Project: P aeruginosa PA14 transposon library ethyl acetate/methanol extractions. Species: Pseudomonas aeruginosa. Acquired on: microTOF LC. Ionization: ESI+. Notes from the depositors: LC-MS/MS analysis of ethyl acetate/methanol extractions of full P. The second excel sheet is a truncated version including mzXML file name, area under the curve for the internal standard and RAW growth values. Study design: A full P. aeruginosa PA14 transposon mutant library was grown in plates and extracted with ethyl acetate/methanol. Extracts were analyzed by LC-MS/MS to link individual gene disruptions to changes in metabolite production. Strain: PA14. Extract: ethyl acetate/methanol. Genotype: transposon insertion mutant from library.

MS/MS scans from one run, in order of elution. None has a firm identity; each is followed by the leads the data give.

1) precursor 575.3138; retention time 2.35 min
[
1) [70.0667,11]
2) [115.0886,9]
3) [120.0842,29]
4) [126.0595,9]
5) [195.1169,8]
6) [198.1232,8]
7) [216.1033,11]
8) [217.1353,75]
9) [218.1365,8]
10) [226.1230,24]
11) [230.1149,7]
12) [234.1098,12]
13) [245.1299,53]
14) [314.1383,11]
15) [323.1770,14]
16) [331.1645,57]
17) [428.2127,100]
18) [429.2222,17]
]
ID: Ion formula probably C26H44N6NaO7+. This ion alone may not settle the call.
Fragment ions: 226.1230: C15H16NO+; 217.1353: C13H17N2O+; 216.1033: C13H14NO2+; 195.1169: C15H15+; 70.0667: C4H8N+

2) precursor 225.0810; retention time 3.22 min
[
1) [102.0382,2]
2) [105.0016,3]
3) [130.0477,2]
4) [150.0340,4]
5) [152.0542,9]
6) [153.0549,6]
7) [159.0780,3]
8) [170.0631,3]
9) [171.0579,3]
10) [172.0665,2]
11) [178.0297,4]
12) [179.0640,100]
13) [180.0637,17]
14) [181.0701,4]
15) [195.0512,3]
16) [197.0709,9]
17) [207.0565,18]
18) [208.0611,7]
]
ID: Ion formula probably C12H9N4O+. Much of the strong signal is not assigned to this ion.

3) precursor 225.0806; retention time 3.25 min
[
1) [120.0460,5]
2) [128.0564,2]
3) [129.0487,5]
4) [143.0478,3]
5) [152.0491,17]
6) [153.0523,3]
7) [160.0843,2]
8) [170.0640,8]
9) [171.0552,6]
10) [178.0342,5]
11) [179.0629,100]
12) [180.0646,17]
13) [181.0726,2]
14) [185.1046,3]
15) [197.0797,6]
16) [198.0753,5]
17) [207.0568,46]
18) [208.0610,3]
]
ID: Ion formula probably C12H9N4O+. Much of the strong signal is not assigned to this ion.

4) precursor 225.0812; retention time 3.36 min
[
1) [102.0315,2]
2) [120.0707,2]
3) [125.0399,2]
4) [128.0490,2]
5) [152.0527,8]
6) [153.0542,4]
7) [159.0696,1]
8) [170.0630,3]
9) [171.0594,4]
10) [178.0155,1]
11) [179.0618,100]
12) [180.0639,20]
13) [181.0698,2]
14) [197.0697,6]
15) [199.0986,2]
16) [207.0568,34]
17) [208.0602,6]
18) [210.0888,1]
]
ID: Ion formula probably C12H9N4O+.

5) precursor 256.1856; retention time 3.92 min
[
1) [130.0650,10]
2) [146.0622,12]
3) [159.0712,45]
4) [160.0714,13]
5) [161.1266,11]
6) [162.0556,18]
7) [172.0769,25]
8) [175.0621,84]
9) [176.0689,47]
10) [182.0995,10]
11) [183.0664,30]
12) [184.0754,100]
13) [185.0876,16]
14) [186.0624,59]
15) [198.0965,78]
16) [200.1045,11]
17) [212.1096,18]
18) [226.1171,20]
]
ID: Likely calcium adduct ion: CaC12H28N2O+. This scan alone may not settle the call.

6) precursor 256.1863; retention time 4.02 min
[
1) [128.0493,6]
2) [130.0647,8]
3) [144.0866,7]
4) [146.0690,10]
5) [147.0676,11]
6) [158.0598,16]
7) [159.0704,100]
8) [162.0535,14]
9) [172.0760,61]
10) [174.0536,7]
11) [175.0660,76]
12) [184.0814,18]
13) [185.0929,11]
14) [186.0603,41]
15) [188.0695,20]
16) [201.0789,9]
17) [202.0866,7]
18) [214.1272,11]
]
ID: Likely calcium adduct ion: CaC12H28N2O+.

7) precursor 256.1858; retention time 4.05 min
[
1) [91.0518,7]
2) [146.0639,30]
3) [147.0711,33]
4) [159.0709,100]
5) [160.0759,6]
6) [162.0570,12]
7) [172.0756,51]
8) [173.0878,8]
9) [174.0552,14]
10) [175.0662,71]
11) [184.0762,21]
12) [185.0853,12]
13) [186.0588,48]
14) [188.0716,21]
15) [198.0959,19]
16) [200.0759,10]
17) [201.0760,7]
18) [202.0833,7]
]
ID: Likely calcium adduct ion: CaC12H28N2O+.

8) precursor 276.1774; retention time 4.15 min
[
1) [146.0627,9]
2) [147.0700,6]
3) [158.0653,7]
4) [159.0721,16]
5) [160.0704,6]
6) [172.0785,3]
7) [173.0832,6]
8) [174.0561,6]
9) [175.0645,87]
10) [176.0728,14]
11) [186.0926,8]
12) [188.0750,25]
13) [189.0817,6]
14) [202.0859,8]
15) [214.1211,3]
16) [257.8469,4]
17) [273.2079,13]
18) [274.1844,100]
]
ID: Likely calcium adduct ion: CaC16H28O+.
